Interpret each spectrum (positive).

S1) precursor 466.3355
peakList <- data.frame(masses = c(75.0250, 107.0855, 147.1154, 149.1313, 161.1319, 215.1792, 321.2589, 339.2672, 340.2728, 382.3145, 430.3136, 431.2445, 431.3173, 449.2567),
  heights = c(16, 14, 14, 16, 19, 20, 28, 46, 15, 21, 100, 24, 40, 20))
Precursor loses 2 H2O to 430.3136. Low-mass fragments fit 107.0855 C8H11+. Retention 408 s.

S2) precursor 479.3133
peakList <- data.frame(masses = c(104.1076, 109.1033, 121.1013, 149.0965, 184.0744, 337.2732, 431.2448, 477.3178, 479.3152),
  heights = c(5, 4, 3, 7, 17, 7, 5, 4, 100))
Low-mass fragments fit 149.0965 C10H13O+, 121.1013 C9H13+, 104.1076 C5H14NO+. Retention 416 s.

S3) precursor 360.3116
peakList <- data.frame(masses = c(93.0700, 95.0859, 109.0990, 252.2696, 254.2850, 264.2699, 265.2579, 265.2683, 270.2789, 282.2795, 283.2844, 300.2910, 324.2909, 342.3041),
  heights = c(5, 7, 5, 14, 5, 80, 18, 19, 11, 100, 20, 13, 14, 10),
  ion = c("C7H9+", "C7H11+", NA, "C17H34N+", "C17H36N+", "C18H34N+", NA, NA, "C17H36NO+", "C18H36NO+", NA, "C18H38NO2+", "C20H38NO2+", NA))
A weak lead: Cer 20:0;O3, C20H41NO4, [M+H]+. Retention 432 s.

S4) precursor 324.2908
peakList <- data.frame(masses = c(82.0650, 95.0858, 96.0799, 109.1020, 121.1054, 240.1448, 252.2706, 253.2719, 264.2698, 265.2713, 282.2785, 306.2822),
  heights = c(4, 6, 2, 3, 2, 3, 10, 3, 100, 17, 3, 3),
  ion = c("C5H8N+", "C7H11+", NA, NA, NA, NA, NA, NA, "C18H34N+", NA, NA, NA))
A weak lead: Cer 20:1;O2, C20H39NO3, [M+H-H2O]+. This scan alone may not settle the call. Retention 455 s.

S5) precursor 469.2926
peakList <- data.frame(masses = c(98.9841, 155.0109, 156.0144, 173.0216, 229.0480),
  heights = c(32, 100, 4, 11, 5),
  ion = c("H4O4P+", "C3H8O5P+", NA, "C3H10O6P+", "C6H14O7P+"))
A weak lead: LPG O-16:1, C22H45O8P, [M+H]+. Retention 455 s.

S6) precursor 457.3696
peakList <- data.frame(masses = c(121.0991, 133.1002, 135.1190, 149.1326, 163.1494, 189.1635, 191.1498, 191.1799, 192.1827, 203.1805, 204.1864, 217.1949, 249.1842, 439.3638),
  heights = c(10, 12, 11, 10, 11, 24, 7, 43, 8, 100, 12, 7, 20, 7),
  ion = c(NA, NA, NA, "C11H17+", "C12H19+", "C14H21+", NA, "C14H23+", NA, "C15H23+", NA, "C16H25+", NA, NA))
Ion formula probably C30H49O3+. Another ion of the same compound would help confirm this. Retention 491 s.

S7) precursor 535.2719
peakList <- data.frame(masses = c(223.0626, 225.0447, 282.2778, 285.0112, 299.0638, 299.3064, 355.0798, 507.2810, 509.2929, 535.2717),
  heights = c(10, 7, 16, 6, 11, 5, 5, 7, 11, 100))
Reads as siloxane background ion. Retention 535 s.

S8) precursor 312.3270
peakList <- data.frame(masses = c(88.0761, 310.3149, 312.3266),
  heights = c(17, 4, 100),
  ion = c("C4H10NO+", NA, "C20H42NO+ precursor"))
C20H42NO+; most likely C20H41NO as [M+H]+. No structure assigned. Retention 558 s.
Candidates for C20H41NO [M+H]+, with the chance of each: 4-hexadecylmorpholine, CCCCCCCCCCCCCCCCN1CCOCC1, p=0.20; other, p=0.80

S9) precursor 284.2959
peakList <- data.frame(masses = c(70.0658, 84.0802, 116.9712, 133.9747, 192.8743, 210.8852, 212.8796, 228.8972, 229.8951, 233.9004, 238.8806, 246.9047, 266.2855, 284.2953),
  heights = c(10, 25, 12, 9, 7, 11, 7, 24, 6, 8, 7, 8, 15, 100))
C18H38NO+; most likely C18H37NO as [M+H]+. No structure assigned. Retention 584 s.

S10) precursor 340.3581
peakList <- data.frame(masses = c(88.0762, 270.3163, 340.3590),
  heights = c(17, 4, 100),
  ion = c("C4H10NO+", "C18H40N+", "C22H46NO+ precursor"))
Ion formula C22H46NO+; adduct and structure open. Retention 592 s.

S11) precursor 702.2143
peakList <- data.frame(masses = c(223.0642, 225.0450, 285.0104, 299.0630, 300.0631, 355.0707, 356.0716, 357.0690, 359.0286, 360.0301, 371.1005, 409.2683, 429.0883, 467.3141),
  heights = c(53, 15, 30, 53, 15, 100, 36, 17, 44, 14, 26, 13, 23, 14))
Reads as siloxane background ion. Retention 594 s.

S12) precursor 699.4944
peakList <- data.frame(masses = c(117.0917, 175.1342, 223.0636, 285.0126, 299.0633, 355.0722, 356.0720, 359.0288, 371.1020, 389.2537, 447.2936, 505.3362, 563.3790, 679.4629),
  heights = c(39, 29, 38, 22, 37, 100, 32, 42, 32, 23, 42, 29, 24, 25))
Low-mass fragments fit 117.0917 C6H13O2+. Retention 596 s.

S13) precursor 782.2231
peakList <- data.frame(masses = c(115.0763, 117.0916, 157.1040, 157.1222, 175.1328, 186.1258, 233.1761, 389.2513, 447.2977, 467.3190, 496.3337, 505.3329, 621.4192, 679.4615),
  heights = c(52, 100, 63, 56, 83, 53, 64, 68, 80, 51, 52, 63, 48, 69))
Low-mass fragments fit 117.0916 C6H13O2+, 115.0763 C6H11O2+. Retention 600 s.

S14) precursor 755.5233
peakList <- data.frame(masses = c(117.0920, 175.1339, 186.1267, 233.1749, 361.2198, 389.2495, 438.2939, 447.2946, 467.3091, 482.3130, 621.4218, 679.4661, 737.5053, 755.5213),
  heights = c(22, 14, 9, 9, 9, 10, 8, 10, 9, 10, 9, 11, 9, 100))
Low-mass fragments fit 117.0920 C6H13O2+. Retention 603 s.

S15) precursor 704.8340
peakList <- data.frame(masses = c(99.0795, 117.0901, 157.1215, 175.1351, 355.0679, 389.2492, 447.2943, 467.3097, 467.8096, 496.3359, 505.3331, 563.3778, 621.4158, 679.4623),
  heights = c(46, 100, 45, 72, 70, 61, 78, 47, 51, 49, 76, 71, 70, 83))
Reads as siloxane background ion. This scan alone may not settle the call. Retention 612 s.

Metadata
Source: Rattus norvegicus
Instrument: impact
Sample: material: cecal content; method: C18 reversed-phase UHPLC, positive mode, Bruker maXis Impact
